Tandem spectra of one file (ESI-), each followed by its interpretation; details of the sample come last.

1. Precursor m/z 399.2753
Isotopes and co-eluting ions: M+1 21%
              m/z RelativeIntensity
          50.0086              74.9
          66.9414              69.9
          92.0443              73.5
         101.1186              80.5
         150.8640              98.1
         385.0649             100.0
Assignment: Ion formula probably C22H39O6-. Much of the strong signal is not assigned to this ion. Observed at 24.6 min. Collision energy 53.

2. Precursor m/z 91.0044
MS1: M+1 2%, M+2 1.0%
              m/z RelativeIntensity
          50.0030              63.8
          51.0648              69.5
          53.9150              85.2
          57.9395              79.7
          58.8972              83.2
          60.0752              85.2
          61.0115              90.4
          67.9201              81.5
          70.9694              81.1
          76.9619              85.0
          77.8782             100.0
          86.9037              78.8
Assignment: Reads as inorganic or metal-containing ion. Observed at 27.2 min. Collision energy 53.

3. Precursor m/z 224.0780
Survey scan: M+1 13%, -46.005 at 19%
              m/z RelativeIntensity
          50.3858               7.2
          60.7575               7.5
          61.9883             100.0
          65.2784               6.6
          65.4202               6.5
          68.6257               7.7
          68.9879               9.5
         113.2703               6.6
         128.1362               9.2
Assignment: Ion formula probably C7H14NO7-. Observed at 17.0 min. Collision energy 53.

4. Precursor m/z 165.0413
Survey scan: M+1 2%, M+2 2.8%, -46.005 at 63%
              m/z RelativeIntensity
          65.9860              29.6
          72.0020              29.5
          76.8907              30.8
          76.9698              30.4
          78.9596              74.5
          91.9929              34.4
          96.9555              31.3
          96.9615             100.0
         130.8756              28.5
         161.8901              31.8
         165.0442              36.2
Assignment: Ion formula probably C6H5N4O2-. The call may need more than this one scan. Much of the strong signal is not assigned to this ion. Observed at 16.7 min. Collision energy 53.

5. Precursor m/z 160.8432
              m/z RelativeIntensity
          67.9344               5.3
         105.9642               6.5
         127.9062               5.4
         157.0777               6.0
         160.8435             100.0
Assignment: Reads as inorganic or metal-containing ion. Observed at 30.0 min. Collision energy 53.

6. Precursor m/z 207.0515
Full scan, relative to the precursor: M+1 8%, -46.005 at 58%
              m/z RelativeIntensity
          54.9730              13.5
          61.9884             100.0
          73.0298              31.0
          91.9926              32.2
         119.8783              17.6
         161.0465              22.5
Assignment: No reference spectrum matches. No confident formula. Mass differences fit CH2O2 to 161.0465. Fragments with one fitting formula: 73.0298 C3H5O2-. Observed at 29.5 min. Collision energy 53.

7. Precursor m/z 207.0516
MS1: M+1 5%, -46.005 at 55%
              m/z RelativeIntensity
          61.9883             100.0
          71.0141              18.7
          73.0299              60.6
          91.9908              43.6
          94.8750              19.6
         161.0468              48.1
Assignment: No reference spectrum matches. No confident formula. Mass differences fit CH2O2 to 161.0468. Fragments with one fitting formula: 161.0468 C7H5N4O-, 73.0299 C3H5O2-, 71.0141 C3H3O2-. Observed at 26.6 min. Collision energy 53.

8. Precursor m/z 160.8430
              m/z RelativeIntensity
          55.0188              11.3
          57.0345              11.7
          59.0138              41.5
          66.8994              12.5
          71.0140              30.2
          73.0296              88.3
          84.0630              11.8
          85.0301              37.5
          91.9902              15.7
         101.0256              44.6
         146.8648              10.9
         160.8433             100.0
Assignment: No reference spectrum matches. No confident formula. The spectrum may be mixed. Observed at 16.7 min. Collision energy 53.

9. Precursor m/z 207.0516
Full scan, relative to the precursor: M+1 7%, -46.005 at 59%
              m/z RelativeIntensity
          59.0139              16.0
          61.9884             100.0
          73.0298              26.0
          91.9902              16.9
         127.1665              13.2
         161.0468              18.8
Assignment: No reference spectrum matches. No confident formula. Mass differences fit CH2O2 to 161.0468. Fragments with one fitting formula: 161.0468 C7H5N4O-, 73.0298 C3H5O2-, 59.0139 C2H3O2-. Observed at 28.7 min. Collision energy 53.

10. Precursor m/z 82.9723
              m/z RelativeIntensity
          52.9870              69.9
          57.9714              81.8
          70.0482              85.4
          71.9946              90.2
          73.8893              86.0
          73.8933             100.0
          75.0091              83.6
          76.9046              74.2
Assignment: Reads as inorganic or metal-containing ion. The spectrum may be mixed. Observed at 32.1 min. Collision energy 53.

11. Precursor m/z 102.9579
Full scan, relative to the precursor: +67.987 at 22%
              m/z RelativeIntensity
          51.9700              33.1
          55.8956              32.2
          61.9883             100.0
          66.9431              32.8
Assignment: Reads as inorganic or metal-containing ion. Observed at 30.6 min. Collision energy 53.

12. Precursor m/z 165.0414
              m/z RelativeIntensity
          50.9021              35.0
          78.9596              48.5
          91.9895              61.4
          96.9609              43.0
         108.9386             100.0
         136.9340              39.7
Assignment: Ion formula probably C6H5N4O2-. The call may need more than this one scan. The spectrum may be mixed. Observed at 20.7 min. Collision energy 53.

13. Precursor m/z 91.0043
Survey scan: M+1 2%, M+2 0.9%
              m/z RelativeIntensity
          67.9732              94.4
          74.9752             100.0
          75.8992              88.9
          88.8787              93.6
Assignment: Reads as inorganic or metal-containing ion. Observed at 23.5 min. Collision energy 53.

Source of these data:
Organism: Mus musculus
Mass spectrometer: Thermo Q Exactive Orbitrap
Treatment: vehicle (saline)
Material: duodenum intestinal content
Time: 4 h after injection
Run details: chromatography: HILIC; Merck SeQuant ZIC-HILIC (150 x 2.1 mm, 5 µm); treatment group: Vehicle; sample source: Intestinal content
Title: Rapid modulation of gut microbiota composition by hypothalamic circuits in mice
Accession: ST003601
